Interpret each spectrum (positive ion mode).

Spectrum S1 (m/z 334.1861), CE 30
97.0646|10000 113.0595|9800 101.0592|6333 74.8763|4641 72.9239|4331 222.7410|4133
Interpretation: Tentative composition C15H28NO7+. This scan alone may not settle the call. Confidence 0.88. The spectrum may be mixed. Retention time: 17.2 min.
Peaks: m/z 113.0595 C6H9O2+; m/z 101.0592 C5H9O2+; m/z 97.0646 C6H9O+

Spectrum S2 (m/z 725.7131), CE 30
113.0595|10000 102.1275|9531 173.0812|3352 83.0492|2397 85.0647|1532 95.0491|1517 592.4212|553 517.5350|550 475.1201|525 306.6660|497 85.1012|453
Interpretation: By mass alone: 113.0595 C6H9O2+, 102.1275 C6H16N+, 95.0491 C6H7O+, 85.0647 C5H9O+, 83.0492 C5H7O+. The spectrum may be mixed. Retention time: 17.2 min.

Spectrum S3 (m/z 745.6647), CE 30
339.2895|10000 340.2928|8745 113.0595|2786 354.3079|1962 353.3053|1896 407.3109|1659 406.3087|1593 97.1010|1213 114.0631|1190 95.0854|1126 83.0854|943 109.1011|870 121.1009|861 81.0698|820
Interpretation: By mass alone: 121.1009 C9H13+, 113.0595 C6H9O2+, 109.1011 C8H13+, 97.1010 C7H13+, 95.0854 C7H11+, 83.0854 C6H11+, 81.0698 C6H9+. The spectrum may be mixed. Retention time: 17.2 min.

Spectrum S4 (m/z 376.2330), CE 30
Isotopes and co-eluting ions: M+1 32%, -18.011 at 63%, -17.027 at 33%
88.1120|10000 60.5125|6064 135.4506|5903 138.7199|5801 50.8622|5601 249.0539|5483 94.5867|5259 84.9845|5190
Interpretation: Tentative composition C18H34NO7+. This scan alone may not settle the call. Some main peaks are unassigned, so the spectrum may be mixed. Retention time: 17.2 min.

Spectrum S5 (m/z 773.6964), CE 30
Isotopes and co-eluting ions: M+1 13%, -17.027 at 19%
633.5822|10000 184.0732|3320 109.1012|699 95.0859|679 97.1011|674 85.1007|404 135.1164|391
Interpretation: By mass alone: 109.1012 C8H13+, 97.1011 C7H13+. Retention time: 17.2 min.

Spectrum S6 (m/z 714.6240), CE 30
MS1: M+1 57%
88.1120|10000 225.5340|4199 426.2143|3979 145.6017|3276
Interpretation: Tentative composition C42H84NO7+. This scan alone may not settle the call. Some main peaks are unassigned, so the spectrum may be mixed. Retention time: 17.2 min.

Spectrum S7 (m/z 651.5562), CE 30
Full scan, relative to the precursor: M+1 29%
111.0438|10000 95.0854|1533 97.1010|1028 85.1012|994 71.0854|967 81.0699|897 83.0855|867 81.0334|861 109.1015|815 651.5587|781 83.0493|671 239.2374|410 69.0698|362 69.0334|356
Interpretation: Likely formula C40H74O6 ([M+H]+, ion C40H75O6+). Confidence 0.88. Retention time: 17.2 min.
Candidates for C40H74O6 [M+H]+, with the chance of each: CCCCCCCCCCCCCCCCCC(=O)OC1COC2C(OC(=O)CCCCCCCCCCCCCCC)COC12: 46%; not listed: 54%
Peaks: m/z 651.5587 precursor; m/z 239.2374 C16H31O+; m/z 111.0438 C6H7O2+; m/z 109.1015 C8H13+; m/z 97.1010 C7H13+; m/z 95.0854 C7H11+; m/z 85.1012 C6H13+; m/z 83.0855 C6H11+; m/z 83.0493 C5H7O+; m/z 81.0699 C6H9+; m/z 81.0334 C5H5O+; m/z 71.0854 C5H11+

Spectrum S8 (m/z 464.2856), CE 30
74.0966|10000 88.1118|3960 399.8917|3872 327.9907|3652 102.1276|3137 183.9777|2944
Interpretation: Tentative composition C22H42NO9+. Another ion of the same compound would help confirm this. Confidence 0.68. The spectrum may be mixed. Retention time: 17.2 min.
Peaks: m/z 102.1276 C6H16N+; m/z 88.1118 C5H14N+; m/z 74.0966 C4H12N+

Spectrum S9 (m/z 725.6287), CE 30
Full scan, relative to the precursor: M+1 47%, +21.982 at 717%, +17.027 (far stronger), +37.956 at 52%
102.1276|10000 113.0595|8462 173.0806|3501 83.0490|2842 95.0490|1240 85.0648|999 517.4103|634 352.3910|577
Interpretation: Tentative composition C44H85O7+. Another ion of the same compound would help confirm this. Confidence 0.80. Retention time: 17.3 min.
Peaks: m/z 517.4103 C29H57O7+; m/z 173.0806 C8H13O4+; m/z 113.0595 C6H9O2+; m/z 95.0490 C6H7O+; m/z 85.0648 C5H9O+; m/z 83.0490 C5H7O+

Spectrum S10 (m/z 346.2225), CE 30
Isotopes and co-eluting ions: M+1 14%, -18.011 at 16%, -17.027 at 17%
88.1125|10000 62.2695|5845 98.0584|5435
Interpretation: Tentative composition C17H32NO6+. This scan alone may not settle the call. Retention time: 17.3 min.

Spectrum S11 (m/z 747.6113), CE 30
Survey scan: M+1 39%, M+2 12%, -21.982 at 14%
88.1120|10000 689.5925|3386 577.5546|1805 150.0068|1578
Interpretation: Probably PE O-37:1, C42H84NO7P, as [M+H]+. What was isolated is the M+1 isotope of that ion. Confidence 0.84. Retention time: 17.3 min.

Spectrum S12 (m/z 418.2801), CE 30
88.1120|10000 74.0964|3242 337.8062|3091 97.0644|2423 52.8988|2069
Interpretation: By mass alone: 97.0644 C6H9O+, 88.1120 C5H14N+, 74.0964 C4H12N+. The spectrum may be mixed. Retention time: 17.3 min.

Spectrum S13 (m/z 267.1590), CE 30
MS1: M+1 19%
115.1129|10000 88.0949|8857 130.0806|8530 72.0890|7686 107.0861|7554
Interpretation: The ion is C15H23O4+. This scan alone may not settle the call. Retention time: 17.3 min.

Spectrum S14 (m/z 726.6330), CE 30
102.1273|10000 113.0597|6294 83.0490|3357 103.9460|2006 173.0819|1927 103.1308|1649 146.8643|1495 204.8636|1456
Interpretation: By mass alone: 173.0819 C9H9N4+, 113.0597 C6H9O2+, 102.1273 C6H16N+, 83.0490 C5H7O+. The spectrum may be mixed. Retention time: 17.3 min.

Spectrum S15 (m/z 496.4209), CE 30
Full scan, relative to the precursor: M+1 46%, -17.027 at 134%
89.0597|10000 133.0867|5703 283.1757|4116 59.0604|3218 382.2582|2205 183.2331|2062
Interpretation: Likely formula C26H54O7 ([M+NH4]+, ion C26H58NO7+). This scan alone may not settle the call. Confidence 0.90. Retention time: 17.3 min.
Candidates for C26H54O7 [M+NH4]+, with the chance of each: 3,6,9,12,15,18-Hexaoxadotriacontan-1-ol, CCCCCCCCCCCCCCOCCOCCOCCOCCOCCOCCO: 34%; not listed: 66%

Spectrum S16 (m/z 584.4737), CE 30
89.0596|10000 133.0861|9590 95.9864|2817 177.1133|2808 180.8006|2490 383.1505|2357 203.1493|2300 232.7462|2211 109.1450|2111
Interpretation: Likely formula C30H62O9 ([M+NH4]+, ion C30H66NO9+). This scan alone may not settle the call. Confidence 0.77. Retention time: 17.3 min.
Candidates for C30H62O9 [M+NH4]+, with the chance of each: CCCCCCCCCCCCCCOCCOCCOCCOCCOCCOCCOCCOCCO: 34%; CCCCCCCCOCCOCCOCCOCCOCCOCCOCCOCCOCCCCCC: 3%; not listed: 63%
Peaks: m/z 133.0861 C6H13O3+; m/z 89.0596 C4H9O2+

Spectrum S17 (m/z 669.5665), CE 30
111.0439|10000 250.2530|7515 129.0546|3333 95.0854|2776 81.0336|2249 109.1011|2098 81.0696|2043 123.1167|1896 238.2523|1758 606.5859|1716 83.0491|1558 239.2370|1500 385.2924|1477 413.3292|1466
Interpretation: Tentative composition C40H77O7+. Another ion of the same compound would help confirm this. Confidence 0.73. The spectrum may be mixed. Retention time: 17.3 min.
Peaks: m/z 239.2370 C16H31O+; m/z 129.0546 C6H9O3+; m/z 123.1167 C9H15+; m/z 111.0439 C6H7O2+; m/z 109.1011 C8H13+; m/z 95.0854 C7H11+; m/z 83.0491 C5H7O+; m/z 81.0696 C6H9+; m/z 81.0336 C5H5O+

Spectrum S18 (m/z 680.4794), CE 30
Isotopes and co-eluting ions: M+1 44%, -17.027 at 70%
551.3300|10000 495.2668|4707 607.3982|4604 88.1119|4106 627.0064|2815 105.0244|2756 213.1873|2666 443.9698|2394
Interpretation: Tentative composition C42H67NO4P+. This scan alone may not settle the call. Retention time: 17.3 min.

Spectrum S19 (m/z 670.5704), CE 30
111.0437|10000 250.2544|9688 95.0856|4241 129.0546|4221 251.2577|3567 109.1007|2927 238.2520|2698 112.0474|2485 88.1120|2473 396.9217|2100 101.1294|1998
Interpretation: The ion is C40H77O7+. What was isolated is the M+1 isotope of that ion. The spectrum may be mixed. Retention time: 17.3 min.

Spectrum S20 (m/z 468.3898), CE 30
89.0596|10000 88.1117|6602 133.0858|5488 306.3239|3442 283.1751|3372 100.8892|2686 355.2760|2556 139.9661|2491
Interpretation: Tentative composition C24H54NO7+. This scan alone may not settle the call. Confidence 0.70. Retention time: 17.3 min.
Peaks: m/z 283.1751 C12H27O7+

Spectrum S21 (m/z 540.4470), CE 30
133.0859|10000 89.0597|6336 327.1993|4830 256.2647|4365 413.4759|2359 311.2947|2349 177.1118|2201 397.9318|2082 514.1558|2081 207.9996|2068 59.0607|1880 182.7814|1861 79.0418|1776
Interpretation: Tentatively CCCCCCCCCCCCCCOCCOCCOCCOCCOCCOCCOCCO or a related isomer (C28H58O8, [M+NH4]+). The spectrum may be mixed. Retention time: 17.3 min.

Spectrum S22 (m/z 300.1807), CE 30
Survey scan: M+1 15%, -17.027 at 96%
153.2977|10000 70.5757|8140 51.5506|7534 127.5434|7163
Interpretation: Tentative composition C15H26NO5+. Another ion of the same compound would help confirm this. Some main peaks are unassigned, so the spectrum may be mixed. Retention time: 17.3 min.

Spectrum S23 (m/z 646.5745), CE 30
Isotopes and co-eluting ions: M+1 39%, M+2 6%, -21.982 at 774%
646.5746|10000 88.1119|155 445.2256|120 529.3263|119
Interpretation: The ion is C39H77NNaO4+. Another ion of the same compound would help confirm this. Retention time: 17.3 min.

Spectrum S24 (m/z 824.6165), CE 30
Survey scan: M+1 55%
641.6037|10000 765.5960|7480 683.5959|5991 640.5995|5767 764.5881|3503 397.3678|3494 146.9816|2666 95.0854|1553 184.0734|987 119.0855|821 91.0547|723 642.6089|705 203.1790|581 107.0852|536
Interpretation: The ion is C47H87NO8P+. Retention time: 17.3 min.

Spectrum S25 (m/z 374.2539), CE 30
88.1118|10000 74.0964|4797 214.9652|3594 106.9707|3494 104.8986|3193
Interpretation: Tentative composition C19H36NO6+. This scan alone may not settle the call. Confidence 0.88. The spectrum may be mixed. Retention time: 17.3 min.
Peaks: m/z 88.1118 C5H14N+; m/z 74.0964 C4H12N+

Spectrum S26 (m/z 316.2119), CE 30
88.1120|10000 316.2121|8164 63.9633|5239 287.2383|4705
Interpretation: Tentative composition C16H30NO5+. This scan alone may not settle the call. Confidence 0.88. The spectrum may be mixed. Retention time: 17.3 min.
Peaks: m/z 316.2121 precursor; m/z 88.1120 C5H14N+

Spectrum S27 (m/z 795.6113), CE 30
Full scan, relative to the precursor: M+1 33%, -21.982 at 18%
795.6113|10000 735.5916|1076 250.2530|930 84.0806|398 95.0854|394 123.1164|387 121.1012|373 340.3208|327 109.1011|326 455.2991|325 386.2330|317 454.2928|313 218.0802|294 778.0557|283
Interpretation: By mass alone: 123.1164 C9H15+, 121.1012 C9H13+, 109.1011 C8H13+, 95.0854 C7H11+, 84.0806 C5H10N+. Often a marker: 84.0806 (lysine or pipecolate immonium); isomers are possible. Retention time: 17.3 min.

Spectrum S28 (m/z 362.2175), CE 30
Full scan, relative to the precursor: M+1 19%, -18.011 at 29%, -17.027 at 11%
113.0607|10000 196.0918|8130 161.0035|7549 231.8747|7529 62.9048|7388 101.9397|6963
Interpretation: The ion is C17H32NO7+. This scan alone may not settle the call. Some main peaks are unassigned, so the spectrum may be mixed. Retention time: 17.3 min.

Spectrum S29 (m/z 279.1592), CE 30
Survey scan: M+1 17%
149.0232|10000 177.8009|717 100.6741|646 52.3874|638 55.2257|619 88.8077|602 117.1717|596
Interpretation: Likely formula C16H22O4 ([M+H]+, ion C16H23O4+). Class: Benzene and substituted derivatives. This scan alone may not settle the call. Confidence 0.75. Retention time: 17.3 min.
Candidates for C16H22O4 [M+H]+, with the chance of each: Dibutyl phthalate, CCCCOC(=O)c1ccccc1C(=O)OCCCC: 29%; Diisobutyl phthalate, CC(C)COC(=O)c1ccccc1C(=O)OCC(C)C: 14%; Octyl hydrogen phthalate, CCCCCCCCOC(=O)c1ccccc1C(=O)O: 3%; not listed: 54%
Peaks: m/z 149.0232 C8H5O3+

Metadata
Source: Caenorhabditis elegans
Instrument: Thermo Orbitrap ID-X Tribrid
Sample: medium: NGM plates with OP50, 51 mM NaCl; genotype: osm-8(dr170) ptr-23(dr180) double mutant; material: whole worms (day 1 adults); time: day 1 adult; method: positive mode lipidomics, C18; sample source: C.Elegans tissue
Project: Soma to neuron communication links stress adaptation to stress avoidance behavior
